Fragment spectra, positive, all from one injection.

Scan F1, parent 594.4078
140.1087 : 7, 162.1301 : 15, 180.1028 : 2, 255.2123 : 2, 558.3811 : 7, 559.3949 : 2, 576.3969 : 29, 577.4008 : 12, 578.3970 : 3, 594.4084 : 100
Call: Mass differences fit H2O to 576.3969, 2 H2O to 558.3811. No confident formula. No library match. Retention 278 s.

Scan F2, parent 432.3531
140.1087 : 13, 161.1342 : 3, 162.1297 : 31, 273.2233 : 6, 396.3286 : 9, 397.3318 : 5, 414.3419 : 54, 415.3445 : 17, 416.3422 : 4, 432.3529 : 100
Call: Mass differences fit H2O to 414.3419, 2 H2O to 396.3286. Tentative formulas, best first: C24H50NO3S+ (score 0.12, explains 86%). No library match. Retention 279 s.

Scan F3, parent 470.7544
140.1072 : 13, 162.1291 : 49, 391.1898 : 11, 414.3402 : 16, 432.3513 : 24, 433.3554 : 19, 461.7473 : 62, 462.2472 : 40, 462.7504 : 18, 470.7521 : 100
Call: No confident formula. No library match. Retention 279 s.

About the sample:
The study covers: Homo sapiens, Rattus norvegicus
Mass spectrometer: maXis
Preparation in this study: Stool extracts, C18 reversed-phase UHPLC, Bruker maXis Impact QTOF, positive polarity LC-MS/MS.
Material: stool
Method: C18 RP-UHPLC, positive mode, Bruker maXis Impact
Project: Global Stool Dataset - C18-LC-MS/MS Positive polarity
